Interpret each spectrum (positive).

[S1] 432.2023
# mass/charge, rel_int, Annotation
432.202, 13, precursor
300.160, 100, C18H22NO3+ (loss of C5H8O4)
297.315, 5, 
257.117, 9, C16H17O3+ (loss of C7H13NO4)
255.102, 34, C16H15O3+ (loss of C7H15NO4)
161.060, 18, C10H9O2+
107.049, 32, C7H7O+
Interpretation: Tentative composition C23H30NO7+. Class: Isoquinolines and derivatives. tR 138 s.

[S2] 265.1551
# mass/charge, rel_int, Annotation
196.096, 6, C10H14NO3+ (loss of C4H7N)
179.071, 9, C10H11O3+ (loss of C4H10N2)
167.058, 4, 
161.060, 5, C10H9O2+ (loss of C4H12N2O)
153.055, 100, C8H9O3+ (loss of C6H12N2)
151.075, 4, 
151.039, 7, C8H7O3+ (loss of C6H14N2)
150.055, 6, C8H8NO2+ (loss of C6H13NO)
135.044, 5, C8H7O2+ (loss of C6H14N2O)
133.065, 7, C9H9O+ (loss of C5H12N2O2)
132.054, 2, 
132.044, 11, C8H6NO+ (loss of C6H15NO2)
125.023, 7, C6H5O3+ (loss of C8H16N2)
123.044, 10, C7H7O2+ (loss of C7H14N2O)
122.060, 3, 
107.049, 5, C7H7O+ (loss of C7H14N2O2)
105.069, 2, 
95.085, 3, 
83.049, 4, 
81.070, 3, 
79.054, 2, 
70.065, 98, C4H8N+ (loss of C10H13NO3)
69.070, 4, 
67.054, 3, 
55.934, 3, 
55.054, 3, 
Interpretation: Tentative composition C14H21N2O3+. tR 142 s.

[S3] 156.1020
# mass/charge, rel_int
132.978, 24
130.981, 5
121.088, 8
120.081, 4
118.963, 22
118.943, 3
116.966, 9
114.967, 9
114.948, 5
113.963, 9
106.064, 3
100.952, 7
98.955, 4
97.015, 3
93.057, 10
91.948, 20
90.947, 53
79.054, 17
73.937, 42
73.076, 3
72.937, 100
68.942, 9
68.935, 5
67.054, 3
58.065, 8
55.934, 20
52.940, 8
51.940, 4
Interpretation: Tentative composition C8H14NO2+. Much of the strong signal is not assigned to this ion. tR 142 s.

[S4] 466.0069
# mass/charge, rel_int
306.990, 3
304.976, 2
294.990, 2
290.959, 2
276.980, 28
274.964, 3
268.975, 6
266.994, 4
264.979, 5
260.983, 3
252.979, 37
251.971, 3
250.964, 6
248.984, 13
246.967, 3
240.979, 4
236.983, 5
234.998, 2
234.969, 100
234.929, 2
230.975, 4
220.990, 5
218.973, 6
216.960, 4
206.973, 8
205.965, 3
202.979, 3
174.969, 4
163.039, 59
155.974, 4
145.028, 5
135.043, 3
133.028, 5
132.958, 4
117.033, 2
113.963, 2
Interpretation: Reads as inorganic or metal-containing ion. tR 151 s.

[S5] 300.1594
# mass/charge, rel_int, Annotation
256.105, 2, 
162.063, 5, 
161.059, 4, C10H9O2+ (loss of C8H13NO)
146.068, 2, 
123.044, 3, 
122.068, 2, 
121.064, 3, 
108.052, 13, 
107.049, 22, C7H7O+ (loss of C11H15NO2)
59.068, 21, 
58.065, 100, C3H8N+
Interpretation: Tentatively C[N+]1(C)CCc2cc(O)c(O)cc2C1Cc1ccc(O)cc1 or a related isomer (C18H22NO3, [M]+). Class: Isoquinolines and derivatives. tR 158 s.
Candidates for C18H22NO3 [M]+, with the chance of each: C[N+]1(C)CCc2cc(O)c(O)cc2C1Cc1ccc(O)cc1, p=0.42; other, p=0.58

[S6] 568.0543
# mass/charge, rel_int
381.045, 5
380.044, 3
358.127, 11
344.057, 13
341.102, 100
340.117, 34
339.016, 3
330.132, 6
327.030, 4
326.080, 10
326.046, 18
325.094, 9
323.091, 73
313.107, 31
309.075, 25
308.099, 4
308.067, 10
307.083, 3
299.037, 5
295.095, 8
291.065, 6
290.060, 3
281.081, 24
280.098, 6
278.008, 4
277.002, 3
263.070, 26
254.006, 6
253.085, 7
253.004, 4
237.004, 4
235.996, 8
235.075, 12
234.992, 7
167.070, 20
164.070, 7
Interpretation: Candidate ion formulas, none certain: C26H21Cl2NNaO8+ 0.10. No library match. tR 159 s.

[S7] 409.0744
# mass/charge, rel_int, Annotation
233.027, 31, C6H10NaO8+ (loss of C10H8O3)
199.036, 21, C10H8NaO3+
177.055, 100, C10H9O3+
145.028, 45, C9H5O2+
117.033, 8, C8H5O+
Interpretation: [M+Na]+ of C16H18O11; best candidate, uncertain: O-Feruloylgalactaric acid, COc1cc(C=CC(=O)OC(C(=O)O)C(O)C(O)C(O)C(=O)O)ccc1O. tR 161 s.
Candidates for C16H18O11 [M+Na]+, with the chance of each: O-Feruloylgalactaric acid, COc1cc(C=CC(=O)OC(C(=O)O)C(O)C(O)C(O)C(=O)O)ccc1O, p=0.70; other, p=0.30

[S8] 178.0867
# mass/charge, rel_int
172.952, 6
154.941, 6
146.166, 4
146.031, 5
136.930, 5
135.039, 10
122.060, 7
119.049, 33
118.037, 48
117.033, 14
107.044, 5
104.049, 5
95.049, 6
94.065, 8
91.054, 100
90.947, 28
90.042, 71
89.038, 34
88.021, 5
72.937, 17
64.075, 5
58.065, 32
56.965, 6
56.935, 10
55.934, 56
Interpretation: Ion formula C10H12NO2+; adduct and structure open. This scan alone may not settle the call. Much of the strong signal is not assigned to this ion. tR 161 s.

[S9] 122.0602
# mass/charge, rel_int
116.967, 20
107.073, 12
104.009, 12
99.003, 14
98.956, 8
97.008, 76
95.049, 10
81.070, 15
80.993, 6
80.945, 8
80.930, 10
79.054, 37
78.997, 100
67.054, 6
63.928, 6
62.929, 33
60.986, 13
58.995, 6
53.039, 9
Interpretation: Tentative composition C7H8NO+. tR 162 s.

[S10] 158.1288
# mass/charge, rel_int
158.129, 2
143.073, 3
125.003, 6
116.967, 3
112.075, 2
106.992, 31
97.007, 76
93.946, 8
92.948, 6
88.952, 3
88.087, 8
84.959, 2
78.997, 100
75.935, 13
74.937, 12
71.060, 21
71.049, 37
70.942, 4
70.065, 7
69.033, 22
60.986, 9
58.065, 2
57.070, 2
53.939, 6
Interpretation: Tentative composition C7H16N3O+. The call may need more than this one scan. Much of the strong signal is not assigned to this ion. tR 164 s.

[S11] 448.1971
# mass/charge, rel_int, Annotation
351.284, 5, 
302.162, 11, 
301.160, 6, 
286.144, 47, C17H20NO3+ (loss of C6H10O5)
269.117, 100, C17H17O3+ (loss of C6H13NO5)
237.852, 5, 
237.091, 28, C16H13O2+
214.814, 5, 
209.096, 7, C15H13O+
175.075, 36, C11H11O2+
145.064, 13, C10H9O+
143.049, 6, C10H7O+
137.059, 14, C8H9O2+
107.049, 86, C7H7O+
Interpretation: Tentatively COc1cc2c(cc1O)C(Cc1ccc(OC3OC(CO)C(O)C(O)C3O)cc1)NCC2 or a related isomer (C23H29NO8, [M+H]+). Class: Isoquinolines and derivatives. tR 169 s.

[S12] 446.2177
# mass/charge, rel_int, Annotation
446.218, 10, precursor
300.160, 100, C18H22NO3+ (loss of C6H10O4)
257.117, 8, C16H17O3+ (loss of C8H15NO4)
255.101, 17, C16H15O3+ (loss of C8H17NO4)
161.059, 5, C10H9O2+
107.049, 10, C7H7O+
75.044, 3, 
Interpretation: Tentative composition C24H32NO7+. tR 170 s.

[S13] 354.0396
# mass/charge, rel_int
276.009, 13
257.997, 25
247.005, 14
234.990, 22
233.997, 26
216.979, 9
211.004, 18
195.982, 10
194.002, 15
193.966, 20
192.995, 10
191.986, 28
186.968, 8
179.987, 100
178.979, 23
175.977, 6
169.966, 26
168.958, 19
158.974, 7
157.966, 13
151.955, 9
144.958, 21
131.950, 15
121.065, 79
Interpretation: Losses from the precursor: C6H10O5 to 191.986. Candidate ion formulas, none certain: C13H12N3O7S+ 0.73. The first would be C13H11N3O7S as [M+H]+. Assuming C13H12N3O7S+: assigned ions: 247.005 C12H7O4S+, 234.990 C7H7O7S+, 192.995 C9H5O3S+, 169.966 C4N3O3S+, 158.974 C5H3O4S+, 157.966 C3N3O3S+, 144.958 C4HO4S+, 121.065 C8H9O+. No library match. tR 174 s.

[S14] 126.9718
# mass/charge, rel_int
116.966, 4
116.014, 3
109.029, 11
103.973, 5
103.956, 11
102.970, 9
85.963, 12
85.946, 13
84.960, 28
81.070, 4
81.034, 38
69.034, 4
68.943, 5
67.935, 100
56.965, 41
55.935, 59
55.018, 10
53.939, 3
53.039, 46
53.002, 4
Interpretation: Reads as inorganic or metal-containing ion. tR 179 s.

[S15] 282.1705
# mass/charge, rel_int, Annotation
223.097, 13, 
211.135, 5, 
208.073, 22, C11H12O4+•
201.073, 3, 
195.101, 5, C11H15O3+ (loss of C4H9NO)
183.063, 3, 
177.091, 100, C11H13O2+ (loss of C4H11NO2)
176.090, 2, 
163.076, 5, C10H11O2+ (loss of C5H13NO2)
149.096, 7, C10H13O+ (loss of C5H11NO3)
146.072, 6, 
134.096, 32, C9H12N+ (loss of C6H12O4)
121.084, 22, 
120.080, 14, C8H10N+ (loss of C7H14O4)
104.058, 2, 
91.054, 3, 
88.039, 6, C3H6NO2+ (loss of C12H18O2)
60.081, 3, 
Interpretation: Tentative composition C15H24NO4+. tR 185 s.

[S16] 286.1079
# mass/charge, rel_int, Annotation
286.108, 27, precursor
238.882, 5, 
229.086, 12, C14H13O3+ (loss of C2H3NO)
218.975, 8, 
213.904, 6, 
201.091, 30, C13H13O2+ (loss of C3H3NO2)
191.987, 7, 
185.949, 6, 
173.095, 7, C12H13O+ (loss of C4H3NO3)
150.054, 13, C8H8NO2+ (loss of C8H8O2)
147.026, 6, 
140.070, 6, C7H10NO2+ (loss of C9H6O2)
137.059, 72, C8H9O2+ (loss of C8H7NO2)
135.044, 9, C8H7O2+ (loss of C8H9NO2)
133.052, 12, C8H7NO+•
132.044, 9, C8H6NO+ (loss of C8H10O3)
122.060, 13, C7H8NO+ (loss of C9H8O3)
119.049, 16, C8H7O+ (loss of C8H9NO3)
107.049, 9, C7H7O+ (loss of C9H9NO3)
94.065, 14, C6H8N+ (loss of C10H8O4)
91.054, 14, C7H7+ (loss of C9H9NO4)
80.049, 100, C5H6N+
Interpretation: Tentative composition C16H16NO4+. tR 187 s.

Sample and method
Organism or sample type: Piper fimbriulatum
Study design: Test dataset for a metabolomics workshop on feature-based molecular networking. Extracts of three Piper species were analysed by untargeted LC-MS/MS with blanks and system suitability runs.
Method: Orbitrap ID-X, LC-MS/MS
Project: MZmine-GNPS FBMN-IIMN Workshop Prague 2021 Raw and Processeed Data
